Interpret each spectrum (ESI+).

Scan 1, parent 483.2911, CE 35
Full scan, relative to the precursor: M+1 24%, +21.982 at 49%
84.0439 / 1547 C4H6NO+; 86.0959 / 3523 C5H12N+; 89.0591 / 437; 129.0652 / 443 C5H9N2O2+; 141.0650 / 363; 197.1276 / 10000 C10H17N2O2+; 225.1224 / 6816 C11H17N2O3+; 242.1489 / 2249 C11H20N3O3+
-> Tentative composition C22H39N6O6+. Estimated probability 0.78. Retention time: 3.0 min.
Candidates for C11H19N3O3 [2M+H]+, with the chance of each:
  CC(C)CC(NC(=O)C1CCC(=O)N1)C(N)=O 0.30
  CC(C)CC1NC(=O)C(CCC(N)=O)NC1=O 0.12
  none of these 0.58

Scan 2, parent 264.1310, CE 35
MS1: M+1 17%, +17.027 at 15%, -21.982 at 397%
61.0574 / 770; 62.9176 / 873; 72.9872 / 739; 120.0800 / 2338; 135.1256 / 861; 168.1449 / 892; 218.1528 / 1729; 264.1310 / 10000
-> The ion is C11H19N3NaO3+. This ion alone may not settle the call. Retention time: 3.0 min.

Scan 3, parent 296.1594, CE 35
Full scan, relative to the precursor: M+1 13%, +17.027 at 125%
68.0490 / 522 C4H6N+; 70.0647 / 3901 C4H8N+; 86.0597 / 864 C4H8NO+; 86.0960 / 1923 C5H12N+; 98.0595 / 5425 C5H8NO+; 126.0543 / 2969 C6H8NO2+; 164.0924 / 10000; 211.1432 / 3569 C11H19N2O2+; 239.1378 / 576 C12H19N2O3+; 278.1129 / 1506
-> Ion C14H22N3O4+, likely [M+H]+ of C14H21N3O4; structure open. Estimated probability 0.72. Retention time: 3.0 min.

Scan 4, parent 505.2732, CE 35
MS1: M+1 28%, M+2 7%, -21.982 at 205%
89.0591 / 872; 133.0851 / 771; 264.1306 / 10000 C11H19N3NaO3+
-> [2M+Na]+ of C11H19N3O3; a weak lead is CC(C)CC1NC(=O)C(CCC(N)=O)NC1=O or something close to it. Likely class: Carboxylic acids and derivatives. This ion alone may not settle the call. Estimated probability 0.54. Retention time: 3.0 min.

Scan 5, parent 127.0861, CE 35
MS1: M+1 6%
85.0755 / 10000 C4H9N2+
-> Ion C6H11N2O+, likely [M+H]+ of C6H10N2O; structure open. A better scan would help confirm this. Estimated probability 0.80. Retention time: 3.0 min.

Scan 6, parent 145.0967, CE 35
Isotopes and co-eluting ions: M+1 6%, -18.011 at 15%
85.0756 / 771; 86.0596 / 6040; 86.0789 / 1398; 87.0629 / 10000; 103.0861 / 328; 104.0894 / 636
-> The ion is C6H13N2O2+. Possibly formed in the source. Much of the strong signal is not assigned to this ion. Retention time: 3.0 min.

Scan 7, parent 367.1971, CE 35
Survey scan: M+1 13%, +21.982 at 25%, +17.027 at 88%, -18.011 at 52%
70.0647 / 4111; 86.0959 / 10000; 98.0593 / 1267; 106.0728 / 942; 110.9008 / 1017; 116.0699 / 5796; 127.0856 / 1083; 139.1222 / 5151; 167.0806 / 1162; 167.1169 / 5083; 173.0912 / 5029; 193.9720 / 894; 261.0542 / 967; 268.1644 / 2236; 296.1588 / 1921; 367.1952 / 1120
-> Not annotated. Retention time: 3.0 min.

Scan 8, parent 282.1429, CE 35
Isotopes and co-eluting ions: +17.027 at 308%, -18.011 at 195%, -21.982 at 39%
67.9545 / 1511; 70.0647 / 10000 C4H8N+; 86.0960 / 2505 C5H12N+; 89.0594 / 2004 C4H9O2+; 97.0642 / 2751 C6H9O+; 128.0700 / 9849 C6H10NO2+; 136.8551 / 1489; 174.8077 / 1477; 182.1166 / 2162 C10H16NO2+; 199.1075 / 2754 C9H15N2O3+; 256.9912 / 1553
-> Tentative composition C13H20N3O4+. This ion alone may not settle the call. Estimated probability 0.53. Retention time: 3.0 min.

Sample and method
Organism or sample type: Homo sapiens
Instrument: Obitrap ID-X Tribrid
Sample metadata: material: tibial bone; clinical group: deceased body donor; time: 2-10 days (fresh, pre-placement); method: HILIC, positive ESI, metabolomics; decomposition stage: Fresh
Study: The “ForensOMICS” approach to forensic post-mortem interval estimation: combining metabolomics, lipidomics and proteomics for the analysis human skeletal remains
